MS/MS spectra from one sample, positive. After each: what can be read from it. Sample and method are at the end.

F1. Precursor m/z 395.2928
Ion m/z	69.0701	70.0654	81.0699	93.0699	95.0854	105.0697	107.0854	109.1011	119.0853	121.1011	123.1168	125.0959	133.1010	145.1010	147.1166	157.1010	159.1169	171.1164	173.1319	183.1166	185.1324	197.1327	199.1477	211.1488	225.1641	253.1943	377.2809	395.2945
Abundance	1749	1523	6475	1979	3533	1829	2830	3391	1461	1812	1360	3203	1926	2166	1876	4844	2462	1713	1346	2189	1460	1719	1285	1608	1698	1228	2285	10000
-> Fragments with one fitting formula: 173.1319 C13H17+, 171.1164 C13H15+, 159.1169 C12H15+, 157.1010 C12H13+, 147.1166 C11H15+, 145.1010 C11H13+, 125.0959 C8H13O+, 123.1168 C9H15+, 119.0853 C9H11+, 109.1011 C8H13+, 107.0854 C8H11+, 105.0697 C8H9+, 95.0854 C7H11+, 93.0699 C7H9+, 81.0699 C6H9+, 70.0654 C4H8N+, 69.0701 C5H9+. Commonly read as 70.0654 (proline immonium), though other structures fit. RT 4.6 min.

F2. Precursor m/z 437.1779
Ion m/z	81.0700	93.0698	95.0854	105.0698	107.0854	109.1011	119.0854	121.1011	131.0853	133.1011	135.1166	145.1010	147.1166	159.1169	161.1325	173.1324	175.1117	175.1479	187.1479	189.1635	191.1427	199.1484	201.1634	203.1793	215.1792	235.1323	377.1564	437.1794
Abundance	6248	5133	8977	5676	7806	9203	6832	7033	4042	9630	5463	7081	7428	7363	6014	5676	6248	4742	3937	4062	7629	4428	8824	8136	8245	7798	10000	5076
ann	C6H9+	C7H9+	C7H11+	C8H9+	C8H11+	C8H13+	C9H11+	-	C10H11+	-	C10H15+	C11H13+	C11H15+	C12H15+	C12H17+	C13H17+	C12H15O+	C13H19+	C14H19+	C14H21+	C13H19O+	C15H19+	C15H21+	C15H23+	C16H23+	C14H19O3+	C18H26NaO7+ loss of C2H4O2	C20H30NaO9+ precursor
-> Tentative composition C20H30NaO9+. RT 4.6 min.

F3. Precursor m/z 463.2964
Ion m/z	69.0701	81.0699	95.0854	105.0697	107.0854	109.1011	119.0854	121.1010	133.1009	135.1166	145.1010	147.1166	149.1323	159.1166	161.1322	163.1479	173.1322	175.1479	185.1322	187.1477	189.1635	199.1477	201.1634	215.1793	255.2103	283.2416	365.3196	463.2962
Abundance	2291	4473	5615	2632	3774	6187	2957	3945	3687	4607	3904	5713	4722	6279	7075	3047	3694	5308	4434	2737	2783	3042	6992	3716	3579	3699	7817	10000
ann	C5H9+	C6H9+	C7H11+	C8H9+	C8H11+	C8H13+	C9H11+	-	-	C10H15+	C11H13+	C11H15+	C11H17+	C12H15+	C12H17+	C12H19+	C13H17+	C13H19+	C14H17+	C14H19+	C14H21+	C15H19+	C15H21+	C16H23+	C19H27+	C21H31+ loss of C6H13O4P	C27H41+ loss of H3PO4	C27H44O4P+ precursor
-> Tentative composition C27H44O4P+. RT 5.2 min.

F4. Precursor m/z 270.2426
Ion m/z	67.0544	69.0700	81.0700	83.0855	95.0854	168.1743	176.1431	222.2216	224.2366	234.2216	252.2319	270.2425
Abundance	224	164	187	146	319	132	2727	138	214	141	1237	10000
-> C16H32NO2+; most likely C16H31NO2 as [M+H]+. No structure assigned. RT 4.6 min.

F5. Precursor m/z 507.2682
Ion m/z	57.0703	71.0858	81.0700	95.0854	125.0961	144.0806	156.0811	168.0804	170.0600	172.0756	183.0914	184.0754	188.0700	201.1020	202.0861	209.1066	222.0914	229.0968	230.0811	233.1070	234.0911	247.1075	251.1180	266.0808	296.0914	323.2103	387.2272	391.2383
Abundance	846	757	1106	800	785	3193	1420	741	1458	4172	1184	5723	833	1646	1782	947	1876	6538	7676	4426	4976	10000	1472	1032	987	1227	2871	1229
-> Fragments with one fitting formula: 156.0811 C11H10N+, 144.0806 C10H10N+, 125.0961 C8H13O+, 95.0854 C7H11+, 81.0700 C6H9+, 71.0858 C5H11+, 57.0703 C4H9+. RT 4.7 min.

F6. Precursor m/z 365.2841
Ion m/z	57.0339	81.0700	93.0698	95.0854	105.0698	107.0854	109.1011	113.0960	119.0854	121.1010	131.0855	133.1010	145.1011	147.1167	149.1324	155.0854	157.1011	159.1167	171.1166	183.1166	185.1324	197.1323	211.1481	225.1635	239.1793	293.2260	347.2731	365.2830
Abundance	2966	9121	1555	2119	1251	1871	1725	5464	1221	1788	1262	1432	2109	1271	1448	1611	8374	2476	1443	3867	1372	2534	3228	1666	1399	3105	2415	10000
ann	C3H5O+	C6H9+	C7H9+	C7H11+	C8H9+	C8H11+	C8H13+	C7H13O+	C9H11+	-	C10H11+	-	C11H13+	C11H15+	C11H17+	C12H11+	C12H13+	C12H15+	C13H15+ loss of C13H22O	C14H15+ loss of C12H22O	C14H17+ loss of C12H20O	C15H17+ loss of C11H20O	C16H19+ loss of C10H18O	C17H21+ loss of C9H16O	C18H23+ loss of C8H14O	C22H29+ loss of C4H8O	C26H35+ loss of H2O	C26H37O+ precursor
-> Composition C26H37O+; not identified further. This scan alone may not settle the call. RT 4.6 min.

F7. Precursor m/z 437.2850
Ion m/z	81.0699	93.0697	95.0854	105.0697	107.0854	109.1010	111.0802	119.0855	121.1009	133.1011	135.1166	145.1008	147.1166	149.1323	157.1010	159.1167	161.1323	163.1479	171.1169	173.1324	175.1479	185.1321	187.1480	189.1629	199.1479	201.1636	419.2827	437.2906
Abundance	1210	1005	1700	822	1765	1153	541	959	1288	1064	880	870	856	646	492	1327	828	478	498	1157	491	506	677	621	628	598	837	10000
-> Fragments with one fitting formula: 173.1324 C13H17+, 171.1169 C13H15+, 163.1479 C12H19+, 161.1323 C12H17+, 159.1167 C12H15+, 157.1010 C12H13+, 149.1323 C11H17+, 147.1166 C11H15+, 145.1008 C11H13+, 135.1166 C10H15+, 119.0855 C9H11+, 111.0802 C7H11O+, 109.1010 C8H13+, 107.0854 C8H11+, 105.0697 C8H9+, 95.0854 C7H11+, 93.0697 C7H9+, 81.0699 C6H9+. RT 4.2 min.

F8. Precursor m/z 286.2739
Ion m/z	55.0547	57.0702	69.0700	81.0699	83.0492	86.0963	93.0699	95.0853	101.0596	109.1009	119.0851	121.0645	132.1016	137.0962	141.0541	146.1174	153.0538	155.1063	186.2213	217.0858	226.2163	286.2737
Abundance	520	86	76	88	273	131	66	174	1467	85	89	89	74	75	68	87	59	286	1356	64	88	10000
ann	C4H7+	C4H9+	C5H9+	C6H9+	C5H7O+	C5H12N+	C7H9+ loss of C10H27NO2	C7H11+ loss of C10H25NO2	C5H9O2+ loss of C12H27N	C8H13+ loss of C9H23NO2	C9H11+ loss of C8H25NO2	-	C6H14NO2+ loss of C11H22	C9H13O+ loss of C8H23NO	-	C7H16NO2+ loss of C10H20	-	C9H15O2+ loss of C8H21N	C12H28N+ loss of C5H8O2	-	C14H28NO+ loss of C3H8O	C17H36NO2+ precursor
-> C17H36NO2+; most likely C17H36NO2 as [M]+. No structure assigned. Class: Fatty Acyls. RT 4.8 min.
Candidates for C17H36NO2 [M]+, with the chance of each: CCCCCCCCCC[N+](C)(C)CCCCC(=O)O (in silico): 0.19; other: 0.81

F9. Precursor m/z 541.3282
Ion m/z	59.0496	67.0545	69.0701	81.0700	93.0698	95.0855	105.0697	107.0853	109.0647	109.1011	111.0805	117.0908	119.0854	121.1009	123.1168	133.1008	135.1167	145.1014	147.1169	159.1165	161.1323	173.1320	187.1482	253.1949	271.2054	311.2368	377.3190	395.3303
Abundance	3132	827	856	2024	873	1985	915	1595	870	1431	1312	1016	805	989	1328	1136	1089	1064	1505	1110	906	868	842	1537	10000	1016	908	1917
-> Tentative formulas, best first: C29H50O7P+ (score 0.58, explains 100%). Top candidate: [M+H]+ of C29H49O7P. If C29H50O7P+: peaks explained: 395.3303 C28H43O+, 377.3190 C28H41+, 311.2368 C22H31O+, 271.2054 C19H27O+, 253.1949 C19H25+, 187.1482 C14H19+, 173.1320 C13H17+, 161.1323 C12H17+, 159.1165 C12H15+, 147.1169 C11H15+, 145.1014 C11H13+, 135.1167 C10H15+, 123.1168 C9H15+, 119.0854 C9H11+, 117.0908 C6H13O2+, 111.0805 C7H11O+, 109.1011 C8H13+, 109.0647 C7H9O+, 107.0853 C8H11+, 105.0697 C8H9+, 95.0855 C7H11+, 93.0698 C7H9+, 81.0700 C6H9+, 69.0701 C5H9+, 67.0545 C5H7+, 59.0496 C3H7O+. RT 4.9 min.

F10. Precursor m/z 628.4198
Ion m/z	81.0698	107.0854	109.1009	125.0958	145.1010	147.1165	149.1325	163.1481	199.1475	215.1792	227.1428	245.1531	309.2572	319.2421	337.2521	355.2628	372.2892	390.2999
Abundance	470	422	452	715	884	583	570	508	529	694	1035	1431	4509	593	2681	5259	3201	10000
ann	C6H9+	C8H11+	C8H13+	C8H13O+	C11H13+	C11H15+	C11H17+	C12H19+	C15H19+	C16H23+	C16H19O+	C16H21O2+	C23H33+	C24H31+	C24H33O+	C24H35O2+	C24H38NO2+	C24H40NO3+
-> Tentative composition C37H58NO7+. RT 4.3 min.

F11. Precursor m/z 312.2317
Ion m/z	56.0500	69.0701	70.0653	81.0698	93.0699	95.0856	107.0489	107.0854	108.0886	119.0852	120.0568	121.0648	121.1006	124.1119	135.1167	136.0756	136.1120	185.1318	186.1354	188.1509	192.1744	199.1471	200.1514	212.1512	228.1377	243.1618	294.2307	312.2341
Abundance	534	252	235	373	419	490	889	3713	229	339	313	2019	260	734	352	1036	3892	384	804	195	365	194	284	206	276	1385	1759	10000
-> Tentative formulas, best first: C21H30NO+ (score 0.78, explains 81%). Top candidate: [M+H]+ of C21H29NO. If C21H30NO+: peaks explained: 228.1377 C15H18NO+, 199.1471 C15H19+, 192.1744 C13H22N+, 185.1318 C14H17+, 136.1120 C9H14N+, 136.0756 C8H10NO+, 135.1167 C10H15+, 124.1119 C8H14N+, 121.0648 C8H9O+, 119.0852 C9H11+, 107.0854 C8H11+, 107.0489 C7H7O+, 95.0856 C7H11+, 93.0699 C7H9+, 81.0698 C6H9+, 70.0653 C4H8N+, 69.0701 C5H9+, 56.0500 C3H6N+. RT 4.9 min.

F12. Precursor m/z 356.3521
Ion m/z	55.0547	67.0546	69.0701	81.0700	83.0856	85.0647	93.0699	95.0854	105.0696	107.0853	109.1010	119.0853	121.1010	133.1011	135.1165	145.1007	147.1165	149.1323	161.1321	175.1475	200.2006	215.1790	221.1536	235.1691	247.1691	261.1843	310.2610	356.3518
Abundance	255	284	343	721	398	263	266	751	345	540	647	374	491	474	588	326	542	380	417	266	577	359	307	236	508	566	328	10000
ann	C4H7+	C5H7+	C5H9+	C6H9+	C6H11+	C5H9O+	C7H9+	C7H11+	C8H9+	C8H11+	C8H13+	C9H11+	-	-	C10H15+	-	C11H15+	C11H17+	C12H17+ loss of C10H29NO2	C13H19+ loss of C9H27NO2	C12H26NO+ loss of C10H20O	-	-	-	-	-	-	C22H46NO2+ precursor
-> Tentative composition C22H46NO2+. RT 4.6 min.

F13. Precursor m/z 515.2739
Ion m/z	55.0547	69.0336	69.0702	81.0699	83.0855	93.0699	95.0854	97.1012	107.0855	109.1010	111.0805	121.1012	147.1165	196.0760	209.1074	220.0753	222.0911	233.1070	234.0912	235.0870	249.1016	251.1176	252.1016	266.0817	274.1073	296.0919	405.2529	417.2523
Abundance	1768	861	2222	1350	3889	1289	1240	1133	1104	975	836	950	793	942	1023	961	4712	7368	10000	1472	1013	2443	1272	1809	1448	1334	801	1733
ann	C4H7+	C4H5O+	C5H9+	C6H9+	C6H11+	C7H9+	C7H11+	C7H13+	C8H11+	C8H13+	C7H11O+	-	C11H15+	C13H10NO+	C14H13N2+	C15H10NO+	C15H12NO+	C16H13N2+	C16H12NO+	C15H11N2O+	C16H13N2O+	C16H15N2O+	C16H14NO2+	C16H12NO3+	C15H16NO4+	C17H14NO4+	C26H33N2O2+ loss of C2H6O5	C27H33N2O2+ loss of CH6O5
-> Tentative composition C28H39N2O7+. Another ion of the same compound would help confirm this. RT 5.0 min.

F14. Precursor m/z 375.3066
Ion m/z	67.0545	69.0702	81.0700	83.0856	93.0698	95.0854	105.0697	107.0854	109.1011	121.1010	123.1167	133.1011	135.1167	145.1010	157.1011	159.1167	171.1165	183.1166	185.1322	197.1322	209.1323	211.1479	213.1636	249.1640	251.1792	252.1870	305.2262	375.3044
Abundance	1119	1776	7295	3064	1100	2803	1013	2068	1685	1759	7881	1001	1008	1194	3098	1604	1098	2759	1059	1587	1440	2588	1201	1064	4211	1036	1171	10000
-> Fragments with one fitting formula: 171.1165 C13H15+, 159.1167 C12H15+, 157.1011 C12H13+, 145.1010 C11H13+, 135.1167 C10H15+, 123.1167 C9H15+, 109.1011 C8H13+, 107.0854 C8H11+, 105.0697 C8H9+, 95.0854 C7H11+, 93.0698 C7H9+, 83.0856 C6H11+, 81.0700 C6H9+, 69.0702 C5H9+, 67.0545 C5H7+. RT 4.5 min.

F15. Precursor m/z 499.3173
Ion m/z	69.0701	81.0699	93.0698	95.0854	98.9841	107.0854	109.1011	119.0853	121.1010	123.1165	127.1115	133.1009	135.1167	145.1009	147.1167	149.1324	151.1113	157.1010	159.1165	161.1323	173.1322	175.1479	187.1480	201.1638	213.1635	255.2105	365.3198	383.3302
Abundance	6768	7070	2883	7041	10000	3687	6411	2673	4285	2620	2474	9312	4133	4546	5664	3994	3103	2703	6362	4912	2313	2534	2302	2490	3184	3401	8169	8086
ann	C5H9+	C6H9+	C7H9+	C7H11+	-	C8H11+	C8H13+	C9H11+	-	C9H15+	C8H15O+	-	C10H15+	C11H13+	C11H15+	C11H17+	C10H15O+	C12H13+	C12H15+	C12H17+	C13H17+	C13H19+	C14H19+	C15H21+	C16H21+	C19H27+	C27H41+ loss of C2H2N2O5	C27H43O+ loss of C2N2O4
-> Tentative composition C29H43N2O5+. This scan alone may not settle the call. RT 5.2 min.

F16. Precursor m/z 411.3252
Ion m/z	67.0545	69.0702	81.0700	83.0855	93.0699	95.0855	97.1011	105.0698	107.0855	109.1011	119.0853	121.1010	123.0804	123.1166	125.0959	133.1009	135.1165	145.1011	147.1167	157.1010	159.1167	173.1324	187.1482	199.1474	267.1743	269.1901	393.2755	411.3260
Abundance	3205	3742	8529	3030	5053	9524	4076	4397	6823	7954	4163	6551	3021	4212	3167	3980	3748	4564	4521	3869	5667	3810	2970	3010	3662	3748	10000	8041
ann	C5H7+	C5H9+	C6H9+	C6H11+	C7H9+	C7H11+	C7H13+	C8H9+	C8H11+	C8H13+	C9H11+	-	C8H11O+	C9H15+	C8H13O+	-	C10H15+	C11H13+	C11H15+	C12H13+	C12H15+	C13H17+	C14H19+	C15H19+	C19H23O+ loss of C9H20O	C19H25O+ loss of C9H18O	-	C28H43O2+ precursor
-> Composition C28H43O2+; not identified further. RT 4.9 min.
Candidates for C28H44O3 [M+H-H2O]+, with the chance of each: Ergosterol peroxide, CC(C)C(C)C=CC(C)C1CCC2C1(C)CCC1C23C=CC2(CC(O)CCC12C)OO3: 0.22; other: 0.78

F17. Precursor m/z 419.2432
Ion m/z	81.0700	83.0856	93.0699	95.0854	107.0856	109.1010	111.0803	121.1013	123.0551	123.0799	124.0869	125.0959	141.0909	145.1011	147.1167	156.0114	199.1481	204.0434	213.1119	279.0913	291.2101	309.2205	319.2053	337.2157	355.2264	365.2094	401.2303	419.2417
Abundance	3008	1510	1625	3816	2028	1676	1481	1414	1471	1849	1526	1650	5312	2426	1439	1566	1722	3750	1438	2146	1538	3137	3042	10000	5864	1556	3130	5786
ann	C6H9+	C6H11+	C7H9+	C7H11+	C8H11+	C8H13+	C7H11O+	-	-	C8H11O+	-	C8H13O+	C8H13O2+	C11H13+	C11H15+	-	C15H19+	-	C11H17O4+	-	C22H27+ loss of C2H8O6	C22H29O+ loss of C2H6O5	C23H27O+ loss of CH8O5	C23H29O2+ loss of CH6O4	C23H31O3+ loss of CH2O2 + H2O	-	-	C24H35O6+ precursor
-> Tentative composition C24H35O6+. Class: Steroids and steroid derivatives. RT 4.4 min.
Candidates for C24H34O6 [M+H]+, with the chance of each: Gitaloxigenin, CC12CCC(O)CC1CCC1C2CCC2(C)C(C3=CC(=O)OC3)C(OC=O)CC12O: 0.39; CC12CCC3C(CCC4CC(O)CCC43CC(=O)O)C1(O)CCC2C1=CC(=O)OC1: 0.12; other: 0.49

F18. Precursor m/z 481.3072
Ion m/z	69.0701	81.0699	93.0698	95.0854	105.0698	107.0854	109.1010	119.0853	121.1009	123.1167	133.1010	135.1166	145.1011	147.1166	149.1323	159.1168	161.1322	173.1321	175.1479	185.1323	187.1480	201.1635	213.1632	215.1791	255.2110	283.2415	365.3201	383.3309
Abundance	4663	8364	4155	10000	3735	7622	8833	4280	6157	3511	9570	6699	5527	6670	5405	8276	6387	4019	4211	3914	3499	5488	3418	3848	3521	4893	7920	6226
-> Tentative formulas, best first: C27H46O5P+ (score 0.67, explains 94%). Top candidate: [M+H]+ of C27H45O5P. If C27H46O5P+: assigned ions: 383.3309 C27H43O+, 283.2415 C21H31+, 255.2110 C19H27+, 215.1791 C16H23+, 213.1632 C16H21+, 201.1635 C15H21+, 187.1480 C14H19+, 185.1323 C14H17+, 175.1479 C13H19+, 173.1321 C13H17+, 161.1322 C12H17+, 159.1168 C12H15+, 149.1323 C11H17+, 147.1166 C11H15+, 145.1011 C11H13+, 135.1166 C10H15+, 123.1167 C9H15+, 119.0853 C9H11+, 109.1010 C8H13+, 107.0854 C8H11+, 105.0698 C8H9+, 95.0854 C7H11+, 93.0698 C7H9+, 81.0699 C6H9+, 69.0701 C5H9+. Neutral losses: H3PO4 to 383.3309. RT 5.2 min.

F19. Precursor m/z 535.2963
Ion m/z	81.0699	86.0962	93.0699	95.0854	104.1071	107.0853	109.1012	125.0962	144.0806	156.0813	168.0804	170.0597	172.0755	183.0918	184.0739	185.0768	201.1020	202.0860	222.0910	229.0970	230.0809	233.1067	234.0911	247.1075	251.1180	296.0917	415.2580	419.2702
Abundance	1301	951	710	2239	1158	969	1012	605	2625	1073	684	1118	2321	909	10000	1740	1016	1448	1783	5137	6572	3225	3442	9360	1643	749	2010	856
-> Fragments with one fitting formula: 144.0806 C10H10N+, 125.0962 C8H13O+, 109.1012 C8H13+, 107.0853 C8H11+, 104.1071 C5H14NO+, 95.0854 C7H11+, 93.0699 C7H9+, 86.0962 C5H12N+, 81.0699 C6H9+. RT 5.1 min.

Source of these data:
Source given for the study: environmental samples
Acquired on: Q Exactive
Method: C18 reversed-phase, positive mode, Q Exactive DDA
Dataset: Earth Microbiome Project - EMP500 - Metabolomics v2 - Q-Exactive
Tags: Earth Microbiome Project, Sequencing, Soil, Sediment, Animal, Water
